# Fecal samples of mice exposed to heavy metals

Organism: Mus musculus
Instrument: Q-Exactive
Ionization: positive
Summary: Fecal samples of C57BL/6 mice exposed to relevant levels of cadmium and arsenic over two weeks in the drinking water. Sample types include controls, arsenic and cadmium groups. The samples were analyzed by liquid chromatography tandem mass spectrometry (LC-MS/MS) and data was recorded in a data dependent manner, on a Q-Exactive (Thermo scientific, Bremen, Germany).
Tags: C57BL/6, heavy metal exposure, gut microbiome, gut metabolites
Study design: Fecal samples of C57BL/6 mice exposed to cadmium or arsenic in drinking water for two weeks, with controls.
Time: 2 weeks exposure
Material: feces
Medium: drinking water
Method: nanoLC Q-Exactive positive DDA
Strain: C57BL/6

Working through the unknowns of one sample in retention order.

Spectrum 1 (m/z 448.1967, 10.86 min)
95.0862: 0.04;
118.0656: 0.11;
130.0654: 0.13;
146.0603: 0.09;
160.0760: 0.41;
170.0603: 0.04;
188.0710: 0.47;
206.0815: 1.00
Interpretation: Tentative formulas, best first: C23H30NO8+ (score 0.54, explains 92%). If right, neutral C23H26O8, [M+NH4]+. Assuming C23H30NO8+: peaks explained: 206.0815 C11H12NO3+, 188.0710 C11H10NO2+, 170.0603 C11H8NO+, 160.0760 C10H10NO+.

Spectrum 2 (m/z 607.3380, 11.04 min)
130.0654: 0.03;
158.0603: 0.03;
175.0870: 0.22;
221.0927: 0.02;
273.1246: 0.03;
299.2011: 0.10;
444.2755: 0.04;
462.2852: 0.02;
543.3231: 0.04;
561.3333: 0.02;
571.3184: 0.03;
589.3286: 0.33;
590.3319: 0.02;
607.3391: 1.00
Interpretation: Tentative composition C35H47N2O7+. Confidence 0.84.
Peaks:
130.0654 C9H8N+
158.0603 C10H8NO+
175.0870 C10H11N2O+
221.0927 C11H13N2O3+
273.1246 C15H17N2O3+
299.2011 C20H27O2+
444.2755 C26H38NO5+
462.2852 C26H40NO6+
543.3231 C34H43N2O4+ (loss of CH2O2 + H2O)
561.3333 C34H45N2O5+ (loss of CH2O2)
571.3184 C35H43N2O5+ (loss of 2 H2O)
589.3286 C35H45N2O6+ (loss of H2O)
607.3391 precursor

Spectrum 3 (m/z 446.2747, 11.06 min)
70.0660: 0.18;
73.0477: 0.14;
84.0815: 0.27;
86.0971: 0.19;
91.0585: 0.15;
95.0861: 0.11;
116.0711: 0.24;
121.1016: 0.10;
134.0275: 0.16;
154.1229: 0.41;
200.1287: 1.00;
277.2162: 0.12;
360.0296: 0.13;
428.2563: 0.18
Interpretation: Small ions: 121.1016 C9H13+, 116.0711 C5H10NO2+, 95.0861 C7H11+, 86.0971 C5H12N+, 84.0815 C5H10N+, 70.0660 C4H8N+. Tentative formulas, best first: C22H40NO8+ (score 0.26, explains 73%); C26H40NO3S+ (score 0.19, explains 82%).

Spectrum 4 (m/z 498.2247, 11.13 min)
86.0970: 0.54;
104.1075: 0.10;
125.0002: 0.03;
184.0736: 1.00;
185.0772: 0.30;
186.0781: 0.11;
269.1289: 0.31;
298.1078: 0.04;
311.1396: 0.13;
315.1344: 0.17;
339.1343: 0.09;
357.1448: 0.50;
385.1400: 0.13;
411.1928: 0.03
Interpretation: Small ions: 104.1075 C5H14NO+, 86.0970 C5H12N+. Tentative formulas, best first: C26H32N3O7+ (score 0.08, explains 93%).

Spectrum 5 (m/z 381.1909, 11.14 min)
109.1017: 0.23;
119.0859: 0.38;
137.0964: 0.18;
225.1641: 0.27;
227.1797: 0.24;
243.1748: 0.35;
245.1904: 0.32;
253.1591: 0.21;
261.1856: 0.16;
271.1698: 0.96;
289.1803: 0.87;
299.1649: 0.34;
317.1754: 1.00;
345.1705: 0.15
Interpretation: Likely formula C20H28O7 ([M+H]+, ion C20H29O7+). Confidence 0.83.
Peaks:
109.1017 C8H13+
119.0859 C9H11+
137.0964 C9H13O+
225.1641 C17H21+
227.1797 C17H23+
243.1748 C17H23O+
245.1904 C17H25O+
253.1591 C18H21O+
261.1856 C17H25O2+
271.1698 C18H23O2+
289.1803 C18H25O3+ (loss of C2H4O4)
299.1649 C19H23O3+ (loss of CH6O4)
317.1754 C19H25O4+ (loss of CH2O2 + H2O)
345.1705 C20H25O5+ (loss of 2 H2O)

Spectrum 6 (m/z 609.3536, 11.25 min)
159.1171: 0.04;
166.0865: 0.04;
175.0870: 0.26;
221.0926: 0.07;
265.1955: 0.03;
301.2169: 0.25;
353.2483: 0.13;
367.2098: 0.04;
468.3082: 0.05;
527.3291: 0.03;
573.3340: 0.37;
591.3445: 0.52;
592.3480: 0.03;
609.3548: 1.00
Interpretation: Likely formula C35H48N2O7 ([M+H]+, ion C35H49N2O7+). Confidence 0.83.
Peaks:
159.1171 C12H15+
166.0865 C9H12NO2+
175.0870 C10H11N2O+
221.0926 C11H13N2O3+
265.1955 C20H25+
301.2169 C20H29O2+
353.2483 C24H33O2+
527.3291 C34H43N2O3+ (loss of CH6O4)
573.3340 C35H45N2O5+ (loss of 2 H2O)
591.3445 C35H47N2O6+ (loss of H2O)
609.3548 precursor
Candidates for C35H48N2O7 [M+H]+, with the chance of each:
CNCCC(C)CCc1cc(C2CCC3C(O)CC(c4c(CO)c(O)c(O)c(OC)c4Cc4cc[nH]c4)OC3C2)ccc1O 19%
CNCCC(C)CCc1cc(C2CCC3C(O)CC(c4c(CO)c(O)c(O)c(OC)c4CC4=CN=CC4)OC3C2)ccc1O 7%
not listed 74%

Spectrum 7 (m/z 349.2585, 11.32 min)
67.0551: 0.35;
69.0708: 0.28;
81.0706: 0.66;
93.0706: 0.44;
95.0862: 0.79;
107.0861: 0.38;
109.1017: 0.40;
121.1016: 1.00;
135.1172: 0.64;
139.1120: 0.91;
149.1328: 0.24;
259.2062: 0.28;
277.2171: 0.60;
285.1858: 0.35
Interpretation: Small ions: 149.1328 C11H17+, 135.1172 C10H15+, 121.1016 C9H13+, 109.1017 C8H13+, 107.0861 C8H11+, 95.0862 C7H11+, 93.0706 C7H9+, 81.0706 C6H9+, 69.0708 C5H9+, 67.0551 C5H7+.

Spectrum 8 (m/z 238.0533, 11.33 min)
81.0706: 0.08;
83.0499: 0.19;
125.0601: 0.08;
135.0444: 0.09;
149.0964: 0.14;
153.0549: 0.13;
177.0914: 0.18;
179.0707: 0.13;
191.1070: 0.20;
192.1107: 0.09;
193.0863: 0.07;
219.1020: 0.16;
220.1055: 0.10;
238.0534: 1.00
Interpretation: Small ions: 83.0499 C5H7O+, 81.0706 C6H9+.

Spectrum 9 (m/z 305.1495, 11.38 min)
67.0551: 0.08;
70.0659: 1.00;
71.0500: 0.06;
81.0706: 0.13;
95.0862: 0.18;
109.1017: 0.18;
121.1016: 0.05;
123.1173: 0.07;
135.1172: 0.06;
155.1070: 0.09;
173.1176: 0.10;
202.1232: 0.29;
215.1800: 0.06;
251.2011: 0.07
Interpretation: Likely formula C16H20N2O4 ([M+H]+, ion C16H21N2O4+). Confidence 0.87.
Peaks:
67.0551 C5H7+
70.0659 C4H8N+
71.0500 C4H7O+
81.0706 C6H9+
95.0862 C7H11+
109.1017 C8H13+
121.1016 C9H13+
123.1173 C9H15+
135.1172 C10H15+
155.1070 C9H15O2+
173.1176 C9H17O3+
202.1232 C13H16NO+

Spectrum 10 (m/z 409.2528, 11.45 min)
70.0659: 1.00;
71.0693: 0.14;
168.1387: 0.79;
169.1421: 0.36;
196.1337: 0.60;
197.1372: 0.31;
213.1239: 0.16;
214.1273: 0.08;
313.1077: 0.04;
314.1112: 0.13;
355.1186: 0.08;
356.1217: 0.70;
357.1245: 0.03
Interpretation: Tentative composition C21H34N3O5+. What was isolated is the M+1 isotope of that ion. Confidence 0.67.

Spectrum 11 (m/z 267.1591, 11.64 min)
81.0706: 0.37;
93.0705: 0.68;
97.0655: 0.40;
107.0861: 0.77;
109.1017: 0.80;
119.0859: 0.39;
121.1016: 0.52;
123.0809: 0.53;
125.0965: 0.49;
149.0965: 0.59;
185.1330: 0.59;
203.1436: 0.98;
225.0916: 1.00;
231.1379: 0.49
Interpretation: Ion formula C15H23O4+; adduct and structure open. Confidence 1.00.
Peaks:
81.0706 C6H9+
93.0705 C7H9+
97.0655 C6H9O+
107.0861 C8H11+
109.1017 C8H13+
119.0859 C9H11+
121.1016 C9H13+
123.0809 C8H11O+
125.0965 C8H13O+
149.0965 C10H13O+
185.1330 C14H17+ (loss of CH6O4)
203.1436 C14H19O+ (loss of CH2O2 + H2O)
231.1379 C15H19O2+ (loss of 2 H2O)

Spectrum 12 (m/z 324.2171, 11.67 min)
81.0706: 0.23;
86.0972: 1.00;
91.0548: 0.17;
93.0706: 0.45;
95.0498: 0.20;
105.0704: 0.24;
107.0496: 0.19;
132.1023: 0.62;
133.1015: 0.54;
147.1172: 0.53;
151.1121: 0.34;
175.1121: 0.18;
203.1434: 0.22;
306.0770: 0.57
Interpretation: Likely JA-L-Ile, CCC=CCC1C(=O)CCC1CC(=O)NC(C(=O)O)C(C)CC or a close isomer (C18H29NO4, [M+H]+). Likely class: Carboxylic acids and derivatives. Confidence 0.88.
Peaks:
81.0706 C6H9+
86.0972 C5H12N+
91.0548 C7H7+
93.0706 C7H9+
95.0498 C6H7O+
105.0704 C8H9+
107.0496 C7H7O+
132.1023 C6H14NO2+
133.1015 C10H13+
147.1172 C11H15+
151.1121 C10H15O+
175.1121 C12H15O+
203.1434 C14H19O+
Candidates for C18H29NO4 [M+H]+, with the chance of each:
JA-L-Ile, CCC=CCC1C(=O)CCC1CC(=O)NC(C(=O)O)C(C)CC 88%
CCC=CCC1C(=O)CCC1CC(=O)NC(CC(C)C)C(=O)O 3%
not listed 9%

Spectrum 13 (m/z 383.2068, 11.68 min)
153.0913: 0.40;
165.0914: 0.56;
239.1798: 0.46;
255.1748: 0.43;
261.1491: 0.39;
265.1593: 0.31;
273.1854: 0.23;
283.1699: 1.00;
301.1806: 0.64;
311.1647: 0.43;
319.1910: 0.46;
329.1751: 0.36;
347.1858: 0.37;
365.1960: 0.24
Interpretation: Precursor loses H2O to 365.1960, 2 H2O to 347.1858, 3 H2O to 329.1751, CH2O2 + H2O to 319.1910.

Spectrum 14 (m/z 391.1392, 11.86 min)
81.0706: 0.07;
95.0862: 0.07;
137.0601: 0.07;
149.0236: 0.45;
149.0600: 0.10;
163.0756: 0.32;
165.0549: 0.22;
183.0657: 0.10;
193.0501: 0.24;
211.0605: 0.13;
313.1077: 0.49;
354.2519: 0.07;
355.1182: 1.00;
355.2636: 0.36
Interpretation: Likely formula C20H22O8 ([M+H]+, ion C20H23O8+). Confidence 0.80.
Peaks:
81.0706 C6H9+
95.0862 C7H11+
137.0601 C8H9O2+
149.0236 C8H5O3+
149.0600 C9H9O2+
163.0756 C10H11O2+
165.0549 C9H9O3+
183.0657 C9H11O4+
193.0501 C10H9O4+
211.0605 C10H11O5+
313.1077 C18H17O5+ (loss of C2H6O3)
355.1182 C20H19O6+ (loss of 2 H2O)

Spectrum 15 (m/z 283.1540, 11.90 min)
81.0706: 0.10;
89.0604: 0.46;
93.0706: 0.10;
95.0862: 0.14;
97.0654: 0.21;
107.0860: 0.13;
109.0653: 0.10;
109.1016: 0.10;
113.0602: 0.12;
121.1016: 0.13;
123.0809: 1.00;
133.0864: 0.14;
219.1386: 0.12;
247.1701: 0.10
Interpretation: Likely formula C15H22O5 ([M+H]+, ion C15H23O5+). Confidence 0.73.
Peaks:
81.0706 C6H9+
89.0604 C4H9O2+
93.0706 C7H9+
95.0862 C7H11+
97.0654 C6H9O+
107.0860 C8H11+
109.0653 C7H9O+
109.1016 C8H13+
113.0602 C6H9O2+
121.1016 C9H13+
123.0809 C8H11O+
133.0864 C6H13O3+
219.1386 C14H19O2+ (loss of CH2O2 + H2O)
Candidates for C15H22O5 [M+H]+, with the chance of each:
artemisinin, CC1CCC2C(C)C(=O)OC3OC4(C)CCC1C32OO4 17%
CC1CCC2CC(=O)OC3(C)OC4(C)CCC1C23OO4 11%
CC1CCC2C(C)C(=O)OC3OC4CC1C32OC4(C)O 10%
not listed 62%

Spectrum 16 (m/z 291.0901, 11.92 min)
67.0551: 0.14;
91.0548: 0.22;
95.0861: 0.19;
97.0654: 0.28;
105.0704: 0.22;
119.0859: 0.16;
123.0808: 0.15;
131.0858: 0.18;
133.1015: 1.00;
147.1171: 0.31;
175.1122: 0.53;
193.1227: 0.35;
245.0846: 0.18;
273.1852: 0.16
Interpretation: Likely formula C12H18O6S ([M+H]+, ion C12H19O6S+). Confidence 0.76.
Peaks:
67.0551 C5H7+
91.0548 C7H7+
95.0861 C7H11+
97.0654 C6H9O+
105.0704 C8H9+
119.0859 C9H11+
123.0808 C8H11O+
131.0858 C10H11+
133.1015 C10H13+
147.1171 C11H15+
193.1227 C12H17O2+ (loss of H2O4S)
245.0846 C11H17O4S+ (loss of CH2O2)

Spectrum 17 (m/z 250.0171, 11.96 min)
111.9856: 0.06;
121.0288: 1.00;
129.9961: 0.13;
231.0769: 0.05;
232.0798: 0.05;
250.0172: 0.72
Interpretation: Tentative formulas, best first: C11H8NO4S+ (score 0.51, explains 44%). If right, neutral C11H7NO4S, [M+H]+. Assuming C11H8NO4S+: peaks explained: 129.9961 C4H4NO2S+, 121.0288 C7H5O2+, 111.9856 C4H2NOS+.

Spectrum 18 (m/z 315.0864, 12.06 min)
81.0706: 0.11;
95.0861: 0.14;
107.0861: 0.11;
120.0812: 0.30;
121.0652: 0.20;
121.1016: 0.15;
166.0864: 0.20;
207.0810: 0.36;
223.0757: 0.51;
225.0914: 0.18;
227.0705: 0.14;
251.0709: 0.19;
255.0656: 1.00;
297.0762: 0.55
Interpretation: Precursor loses H2O to 297.0762, C2H4O2 to 255.0656, CH2O2 + H2O to 251.0709. Small ions: 120.0812 C8H10N+, 107.0861 C8H11+, 95.0861 C7H11+, 81.0706 C6H9+. Tentative formulas, best first: C11H16N4O5P+ (score 0.39, explains 96%).

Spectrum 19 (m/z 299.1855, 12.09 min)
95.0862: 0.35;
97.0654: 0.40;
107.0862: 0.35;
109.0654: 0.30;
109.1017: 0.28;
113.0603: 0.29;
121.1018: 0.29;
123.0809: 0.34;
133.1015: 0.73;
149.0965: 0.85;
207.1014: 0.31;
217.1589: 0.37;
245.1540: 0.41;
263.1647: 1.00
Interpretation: Likely formula C16H26O5 ([M+H]+, ion C16H27O5+). Confidence 0.82.
Peaks:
95.0862 C7H11+
97.0654 C6H9O+
107.0862 C8H11+
109.0654 C7H9O+
109.1017 C8H13+
113.0603 C6H9O2+
121.1018 C9H13+
123.0809 C8H11O+
133.1015 C10H13+
149.0965 C10H13O+
217.1589 C15H21O+ (loss of CH6O4)
245.1540 C16H21O2+ (loss of 3 H2O)
263.1647 C16H23O3+ (loss of 2 H2O)

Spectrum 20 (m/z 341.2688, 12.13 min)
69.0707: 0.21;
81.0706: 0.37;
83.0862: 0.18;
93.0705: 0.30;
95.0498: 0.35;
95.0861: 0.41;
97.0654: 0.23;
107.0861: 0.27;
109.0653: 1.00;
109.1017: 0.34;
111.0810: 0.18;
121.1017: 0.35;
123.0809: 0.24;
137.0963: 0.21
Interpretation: Small ions: 121.1017 C9H13+, 109.1017 C8H13+, 107.0861 C8H11+, 95.0861 C7H11+, 93.0705 C7H9+, 83.0862 C6H11+, 81.0706 C6H9+, 69.0707 C5H9+.

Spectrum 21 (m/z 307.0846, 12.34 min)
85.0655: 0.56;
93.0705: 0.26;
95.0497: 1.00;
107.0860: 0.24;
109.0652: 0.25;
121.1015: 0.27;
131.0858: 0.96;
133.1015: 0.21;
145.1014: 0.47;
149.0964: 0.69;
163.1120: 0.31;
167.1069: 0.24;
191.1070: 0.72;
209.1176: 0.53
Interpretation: Tentative composition C12H19O7S+. Confidence 0.55.
Peaks:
85.0655 C5H9O+
93.0705 C7H9+
95.0497 C6H7O+
107.0860 C8H11+
109.0652 C7H9O+
121.1015 C9H13+
131.0858 C10H11+
133.1015 C10H13+
145.1014 C11H13+
149.0964 C10H13O+
163.1120 C11H15O+
167.1069 C10H15O2+
209.1176 C12H17O3+ (loss of H2O4S)
Candidates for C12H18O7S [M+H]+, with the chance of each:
Sulfo jasmonate, O=C(O)CC1CCC(=O)C1CC=CCCOS(=O)(=O)O 24%
CC(C=CCC1C(=O)CCC1CC(=O)O)OS(=O)(=O)O 6%
not listed 70%

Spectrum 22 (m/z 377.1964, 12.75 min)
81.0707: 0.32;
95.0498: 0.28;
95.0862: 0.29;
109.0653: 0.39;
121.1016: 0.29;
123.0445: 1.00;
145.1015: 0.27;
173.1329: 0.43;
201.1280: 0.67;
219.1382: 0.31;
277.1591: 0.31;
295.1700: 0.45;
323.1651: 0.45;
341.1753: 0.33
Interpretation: Tentatively CC1CC2=C(CC3C(C)(CCC4(O)C(C)(C)C5OC5C(=O)C34C)O2)C(=O)O1 or a related isomer (C21H28O6, [M+H]+). Confidence 0.51.
Peaks:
81.0707 C6H9+
95.0498 C6H7O+
95.0862 C7H11+
109.0653 C7H9O+
121.1016 C9H13+
123.0445 C7H7O2+
145.1015 C11H13+
173.1329 C13H17+
201.1280 C14H17O+
219.1382 C14H19O2+
277.1591 C20H21O+
295.1700 C20H23O2+ (loss of CH6O4)
323.1651 C21H23O3+ (loss of 3 H2O)
341.1753 C21H25O4+ (loss of 2 H2O)
Candidates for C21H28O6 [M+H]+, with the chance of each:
CC1CC2=C(CC3C(C)(CCC4(O)C(C)(C)C5OC5C(=O)C34C)O2)C(=O)O1 22%
not listed 78%

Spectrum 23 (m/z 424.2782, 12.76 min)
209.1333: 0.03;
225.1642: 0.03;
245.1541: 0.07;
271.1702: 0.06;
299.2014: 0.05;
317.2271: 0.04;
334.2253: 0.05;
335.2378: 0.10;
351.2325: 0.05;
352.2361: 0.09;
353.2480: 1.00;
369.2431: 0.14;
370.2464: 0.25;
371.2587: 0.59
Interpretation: Likely formula C22H37N3O5 ([M+H]+, ion C22H38N3O5+). Likely class: Polypeptides. A better scan would help confirm this. Confidence 0.88.
Peaks:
245.1541 C16H21O2+
299.2014 C20H27O2+
335.2378 C22H29N3+•
353.2480 C22H31N3O+•
369.2431 C22H31N3O2+•
370.2464 C19H34N2O5+•
371.2587 C22H33N3O2+•

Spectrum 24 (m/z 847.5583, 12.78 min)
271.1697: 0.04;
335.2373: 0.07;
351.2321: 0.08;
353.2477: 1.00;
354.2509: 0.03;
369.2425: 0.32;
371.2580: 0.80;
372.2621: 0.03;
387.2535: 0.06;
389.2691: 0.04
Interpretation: Likely formula C22H37N3O5 ([2M+H]+, ion C44H75N6O10+). This ion alone may not settle the call. Confidence 0.79.
Peaks:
271.1697 C18H23O2+

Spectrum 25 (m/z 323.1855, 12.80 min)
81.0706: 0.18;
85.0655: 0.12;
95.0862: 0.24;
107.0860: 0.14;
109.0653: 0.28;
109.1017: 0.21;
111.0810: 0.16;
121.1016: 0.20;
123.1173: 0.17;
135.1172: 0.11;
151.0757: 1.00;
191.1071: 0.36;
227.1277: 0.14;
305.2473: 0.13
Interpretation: Likely formula C18H26O5 ([M+H]+, ion C18H27O5+). Confidence 0.85.
Peaks:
81.0706 C6H9+
85.0655 C5H9O+
95.0862 C7H11+
107.0860 C8H11+
109.0653 C7H9O+
109.1017 C8H13+
111.0810 C7H11O+
121.1016 C9H13+
123.1173 C9H15+
135.1172 C10H15+
151.0757 C9H11O2+
191.1071 C12H15O2+
227.1277 C12H19O4+ (loss of C6H8O)

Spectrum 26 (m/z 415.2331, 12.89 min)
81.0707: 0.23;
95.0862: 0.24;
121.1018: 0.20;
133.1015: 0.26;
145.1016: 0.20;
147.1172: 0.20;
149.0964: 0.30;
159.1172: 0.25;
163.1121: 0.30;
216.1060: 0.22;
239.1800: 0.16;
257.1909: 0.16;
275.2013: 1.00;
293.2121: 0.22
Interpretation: Likely formula C21H34O8 ([M+H]+, ion C21H35O8+). Confidence 0.78.
Peaks:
81.0707 C6H9+
95.0862 C7H11+
121.1018 C9H13+
133.1015 C10H13+
145.1016 C11H13+
147.1172 C11H15+
149.0964 C10H13O+
159.1172 C12H15+
163.1121 C11H15O+
239.1800 C18H23+
257.1909 C18H25O+
275.2013 C18H27O2+
293.2121 C18H29O3+

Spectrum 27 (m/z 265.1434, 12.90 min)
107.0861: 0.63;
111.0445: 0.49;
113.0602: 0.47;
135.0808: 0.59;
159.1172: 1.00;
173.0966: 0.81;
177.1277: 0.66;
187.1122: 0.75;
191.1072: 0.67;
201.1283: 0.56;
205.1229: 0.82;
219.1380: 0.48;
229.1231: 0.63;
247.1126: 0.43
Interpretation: Tentatively CC(C(=O)O)=C1CCC2(C)CCC(=O)C(C)C2C1=O or a related isomer (C15H20O4, [M+H]+). Confidence 0.50.
Peaks:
107.0861 C8H11+
111.0445 C6H7O2+
113.0602 C6H9O2+
135.0808 C9H11O+
159.1172 C12H15+
173.0966 C12H13O+ (loss of C3H8O3)
177.1277 C12H17O+ (loss of C3H4O3)
187.1122 C13H15O+ (loss of C2H6O3)
191.1072 C12H15O2+ (loss of C3H6O2)
201.1283 C14H17O+ (loss of CH2O2 + H2O)
205.1229 C13H17O2+ (loss of C2H4O2)
219.1380 C14H19O2+ (loss of CH2O2)
229.1231 C15H17O2+ (loss of 2 H2O)

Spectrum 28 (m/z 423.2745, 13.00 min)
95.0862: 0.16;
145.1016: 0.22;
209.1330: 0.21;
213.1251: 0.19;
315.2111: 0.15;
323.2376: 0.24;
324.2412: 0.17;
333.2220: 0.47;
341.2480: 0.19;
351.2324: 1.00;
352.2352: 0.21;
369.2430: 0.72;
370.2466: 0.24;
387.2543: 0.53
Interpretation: Precursor loses 2 H2O to 387.2543, 3 H2O to 369.2430. Small ions: 145.1016 C11H13+, 95.0862 C7H11+.

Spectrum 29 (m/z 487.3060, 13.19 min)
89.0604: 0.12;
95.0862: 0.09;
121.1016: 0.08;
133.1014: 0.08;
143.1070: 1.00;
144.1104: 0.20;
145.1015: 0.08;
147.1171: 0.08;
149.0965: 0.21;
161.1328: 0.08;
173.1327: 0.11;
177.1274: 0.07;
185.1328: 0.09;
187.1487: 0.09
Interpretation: Tentative composition C29H43O6+. Confidence 0.90.
Peaks:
95.0862 C7H11+
121.1016 C9H13+
133.1014 C10H13+
143.1070 C8H15O2+
145.1015 C11H13+
147.1171 C11H15+
149.0965 C10H13O+
161.1328 C12H17+
173.1327 C13H17+
177.1274 C12H17O+
185.1328 C14H17+
187.1487 C14H19+
